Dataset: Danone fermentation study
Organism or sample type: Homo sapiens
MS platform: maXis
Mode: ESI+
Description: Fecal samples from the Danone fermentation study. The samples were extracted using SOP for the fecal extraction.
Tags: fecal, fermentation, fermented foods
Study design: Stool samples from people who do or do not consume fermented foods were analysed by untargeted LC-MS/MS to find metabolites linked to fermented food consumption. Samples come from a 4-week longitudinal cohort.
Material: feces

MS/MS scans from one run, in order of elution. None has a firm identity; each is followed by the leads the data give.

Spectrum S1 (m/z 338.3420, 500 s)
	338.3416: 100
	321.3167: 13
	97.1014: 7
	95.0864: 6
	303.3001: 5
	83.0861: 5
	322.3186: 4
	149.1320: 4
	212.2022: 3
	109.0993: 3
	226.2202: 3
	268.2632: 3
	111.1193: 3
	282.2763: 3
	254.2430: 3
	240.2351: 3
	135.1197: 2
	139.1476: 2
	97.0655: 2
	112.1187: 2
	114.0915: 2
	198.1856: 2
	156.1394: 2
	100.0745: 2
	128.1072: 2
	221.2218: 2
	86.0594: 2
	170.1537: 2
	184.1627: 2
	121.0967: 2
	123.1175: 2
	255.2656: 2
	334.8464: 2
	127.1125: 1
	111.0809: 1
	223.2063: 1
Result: Likely the lipid FA 22:1 amide (C22H43NO, [M+H]+). This scan alone may not settle the call. Confidence 0.70.
Assigned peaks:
- 338.3416 C22H44NO+ (precursor)
- 321.3167 C22H41O+ loss of NH3
- 268.2632 C17H34NO+ loss of C5H10
- 223.2063 C15H27O+
- 198.1856 C12H24NO+
- 170.1537 C10H20NO+
- 149.1320 C11H17+
- 139.1476 C10H19+
- 128.1072 C7H14NO+
- 127.1125 C8H15O+
- 123.1175 C9H15+
- 114.0915 C6H12NO+
- 111.0809 C7H11O+
- 97.1014 C7H13+
- 97.0655 C6H9O+
- 95.0864 C7H11+
- 86.0594 C4H8NO+
- 83.0861 C6H11+

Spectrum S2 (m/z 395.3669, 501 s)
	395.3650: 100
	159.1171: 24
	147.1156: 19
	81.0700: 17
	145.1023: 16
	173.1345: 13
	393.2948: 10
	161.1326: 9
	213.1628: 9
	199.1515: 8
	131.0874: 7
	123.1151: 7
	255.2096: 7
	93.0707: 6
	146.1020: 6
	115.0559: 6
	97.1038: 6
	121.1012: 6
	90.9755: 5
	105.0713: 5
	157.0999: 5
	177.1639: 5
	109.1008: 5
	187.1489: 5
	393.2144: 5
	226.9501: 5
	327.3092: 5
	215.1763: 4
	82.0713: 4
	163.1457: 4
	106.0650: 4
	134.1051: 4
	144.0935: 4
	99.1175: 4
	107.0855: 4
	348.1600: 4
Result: Tentative composition C29H47+.

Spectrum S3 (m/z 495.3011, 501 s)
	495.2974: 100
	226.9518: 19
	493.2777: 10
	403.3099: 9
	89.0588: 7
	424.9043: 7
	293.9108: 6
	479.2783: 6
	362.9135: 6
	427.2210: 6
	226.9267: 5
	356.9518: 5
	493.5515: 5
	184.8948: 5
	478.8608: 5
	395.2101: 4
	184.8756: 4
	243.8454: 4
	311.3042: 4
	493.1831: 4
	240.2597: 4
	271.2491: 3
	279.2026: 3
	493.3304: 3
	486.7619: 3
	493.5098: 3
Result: Tentative composition C29H45NaO3P+. Another ion of the same compound would help confirm this.

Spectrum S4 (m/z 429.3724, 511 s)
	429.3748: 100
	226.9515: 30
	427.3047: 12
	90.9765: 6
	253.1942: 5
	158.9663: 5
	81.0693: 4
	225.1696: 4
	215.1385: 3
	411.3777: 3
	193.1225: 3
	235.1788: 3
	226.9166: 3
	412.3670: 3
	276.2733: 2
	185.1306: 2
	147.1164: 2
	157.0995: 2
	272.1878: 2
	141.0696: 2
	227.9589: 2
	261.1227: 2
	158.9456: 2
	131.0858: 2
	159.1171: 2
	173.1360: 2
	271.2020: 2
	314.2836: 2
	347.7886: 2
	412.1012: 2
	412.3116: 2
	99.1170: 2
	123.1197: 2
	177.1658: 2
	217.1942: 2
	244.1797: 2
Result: Composition C29H49O2+; not identified further. This scan alone may not settle the call.

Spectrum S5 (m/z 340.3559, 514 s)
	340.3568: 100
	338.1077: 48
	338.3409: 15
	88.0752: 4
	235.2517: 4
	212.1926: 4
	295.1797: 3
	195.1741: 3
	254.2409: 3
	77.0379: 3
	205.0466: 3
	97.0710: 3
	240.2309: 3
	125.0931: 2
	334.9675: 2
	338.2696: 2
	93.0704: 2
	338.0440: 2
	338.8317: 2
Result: Tentative composition C22H46NO+. This scan alone may not settle the call.

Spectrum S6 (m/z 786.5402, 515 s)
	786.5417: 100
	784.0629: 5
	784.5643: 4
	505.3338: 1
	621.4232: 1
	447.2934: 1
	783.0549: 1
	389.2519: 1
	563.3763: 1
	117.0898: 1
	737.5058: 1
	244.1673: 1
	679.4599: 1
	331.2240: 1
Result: Tentative composition C46H77NO7P+. This scan alone may not settle the call.

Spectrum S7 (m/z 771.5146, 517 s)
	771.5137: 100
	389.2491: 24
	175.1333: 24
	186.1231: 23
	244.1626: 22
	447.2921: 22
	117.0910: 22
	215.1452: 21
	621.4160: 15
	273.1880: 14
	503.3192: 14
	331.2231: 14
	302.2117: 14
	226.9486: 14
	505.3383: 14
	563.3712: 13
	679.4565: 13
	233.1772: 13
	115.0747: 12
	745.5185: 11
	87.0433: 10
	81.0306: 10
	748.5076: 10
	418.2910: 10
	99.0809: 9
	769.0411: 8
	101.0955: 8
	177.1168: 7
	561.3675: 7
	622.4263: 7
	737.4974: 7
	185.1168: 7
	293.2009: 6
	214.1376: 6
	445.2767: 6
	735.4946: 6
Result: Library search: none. No confident formula. Neutral losses: 2 H2O to 735.4946. By mass alone: 117.0910 C6H13O2+, 99.0809 C6H11O+, 87.0433 C4H7O2+.

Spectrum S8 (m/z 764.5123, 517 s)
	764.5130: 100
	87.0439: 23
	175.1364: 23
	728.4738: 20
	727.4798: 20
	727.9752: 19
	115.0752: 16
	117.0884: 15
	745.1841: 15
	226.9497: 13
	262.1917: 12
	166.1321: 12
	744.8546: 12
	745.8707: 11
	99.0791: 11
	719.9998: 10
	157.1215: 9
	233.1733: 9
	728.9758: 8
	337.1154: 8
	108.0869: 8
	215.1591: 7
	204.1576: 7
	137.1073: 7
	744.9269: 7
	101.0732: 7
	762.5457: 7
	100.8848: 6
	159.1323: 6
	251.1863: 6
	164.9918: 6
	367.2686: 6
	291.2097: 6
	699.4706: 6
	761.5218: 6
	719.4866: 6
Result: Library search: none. No confident formula. By mass alone: 137.1073 C8H13N2+, 87.0439 C4H7O2+.

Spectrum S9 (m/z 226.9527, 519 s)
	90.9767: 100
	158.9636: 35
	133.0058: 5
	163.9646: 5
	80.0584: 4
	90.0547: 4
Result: Reads as salt cluster ion (C3HO4F3Na3+). Confidence 0.97.

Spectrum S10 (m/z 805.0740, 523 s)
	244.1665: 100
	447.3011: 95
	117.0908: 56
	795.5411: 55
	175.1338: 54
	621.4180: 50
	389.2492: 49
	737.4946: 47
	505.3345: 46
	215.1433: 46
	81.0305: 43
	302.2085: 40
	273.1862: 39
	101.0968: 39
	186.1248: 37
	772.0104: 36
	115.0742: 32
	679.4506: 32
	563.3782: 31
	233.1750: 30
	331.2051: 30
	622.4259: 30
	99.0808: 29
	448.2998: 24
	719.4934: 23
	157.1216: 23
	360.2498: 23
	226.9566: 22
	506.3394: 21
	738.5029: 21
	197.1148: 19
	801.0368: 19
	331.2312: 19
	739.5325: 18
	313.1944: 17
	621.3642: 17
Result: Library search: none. No confident formula. By mass alone: 101.0968 C6H13O+, 99.0808 C6H11O+.

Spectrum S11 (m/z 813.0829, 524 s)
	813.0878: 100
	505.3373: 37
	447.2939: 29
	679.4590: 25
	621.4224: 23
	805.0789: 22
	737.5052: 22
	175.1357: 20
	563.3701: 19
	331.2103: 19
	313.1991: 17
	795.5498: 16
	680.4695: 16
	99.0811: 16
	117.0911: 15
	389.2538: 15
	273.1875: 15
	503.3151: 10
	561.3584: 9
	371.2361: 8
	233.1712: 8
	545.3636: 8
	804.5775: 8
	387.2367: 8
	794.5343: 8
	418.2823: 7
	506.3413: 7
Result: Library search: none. No confident formula. By mass alone: 117.0911 C6H13O2+, 99.0811 C6H11O+.

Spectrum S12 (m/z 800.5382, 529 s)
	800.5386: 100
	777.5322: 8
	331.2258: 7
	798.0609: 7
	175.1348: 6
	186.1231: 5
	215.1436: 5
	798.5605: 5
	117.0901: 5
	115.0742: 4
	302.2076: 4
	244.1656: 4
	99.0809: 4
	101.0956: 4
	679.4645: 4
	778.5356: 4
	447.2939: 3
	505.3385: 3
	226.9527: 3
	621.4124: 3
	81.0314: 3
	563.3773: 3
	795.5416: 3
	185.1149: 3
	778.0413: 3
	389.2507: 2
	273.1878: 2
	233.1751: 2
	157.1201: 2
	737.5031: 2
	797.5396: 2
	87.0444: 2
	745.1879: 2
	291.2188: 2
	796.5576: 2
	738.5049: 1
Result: Tentative composition C43H79NO10P+. This scan alone may not settle the call.

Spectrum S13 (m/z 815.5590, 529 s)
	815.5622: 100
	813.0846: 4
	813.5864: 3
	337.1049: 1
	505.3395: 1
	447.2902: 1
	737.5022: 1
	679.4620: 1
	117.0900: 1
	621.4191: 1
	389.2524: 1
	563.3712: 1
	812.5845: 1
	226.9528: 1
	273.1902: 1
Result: Tentative composition C42H82NNaO10P+. The selected precursor is its M+1 isotope peak.

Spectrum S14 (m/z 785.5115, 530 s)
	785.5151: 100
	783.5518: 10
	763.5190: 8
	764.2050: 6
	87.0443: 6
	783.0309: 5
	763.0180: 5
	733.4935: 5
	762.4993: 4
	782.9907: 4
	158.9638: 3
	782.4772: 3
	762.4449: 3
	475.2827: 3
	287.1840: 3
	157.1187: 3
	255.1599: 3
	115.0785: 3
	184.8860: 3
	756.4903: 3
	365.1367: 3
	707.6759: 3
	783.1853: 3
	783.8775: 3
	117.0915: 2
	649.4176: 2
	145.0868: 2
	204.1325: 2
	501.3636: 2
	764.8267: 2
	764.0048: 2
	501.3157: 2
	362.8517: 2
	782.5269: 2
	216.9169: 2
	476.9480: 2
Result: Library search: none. No confident formula. By mass alone: 117.0915 C6H13O2+, 87.0443 C4H7O2+.

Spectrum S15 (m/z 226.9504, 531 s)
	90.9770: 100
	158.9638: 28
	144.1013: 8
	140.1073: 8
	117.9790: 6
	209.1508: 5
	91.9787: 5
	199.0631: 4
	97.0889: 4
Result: Reads as salt cluster ion (C3HO4F3Na3+). This scan alone may not settle the call. Confidence 0.95.

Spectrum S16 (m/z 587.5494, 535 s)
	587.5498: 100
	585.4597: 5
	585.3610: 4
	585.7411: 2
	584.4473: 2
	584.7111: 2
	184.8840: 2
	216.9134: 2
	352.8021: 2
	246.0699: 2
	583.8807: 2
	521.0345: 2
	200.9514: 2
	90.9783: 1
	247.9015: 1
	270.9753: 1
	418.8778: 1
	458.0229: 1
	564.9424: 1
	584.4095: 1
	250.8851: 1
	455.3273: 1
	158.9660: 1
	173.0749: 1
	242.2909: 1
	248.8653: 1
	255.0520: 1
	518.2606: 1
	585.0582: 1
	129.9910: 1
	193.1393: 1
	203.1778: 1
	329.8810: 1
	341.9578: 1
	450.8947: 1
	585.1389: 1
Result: Tentative composition C36H72N2NaO2+. Another ion of the same compound would help confirm this.
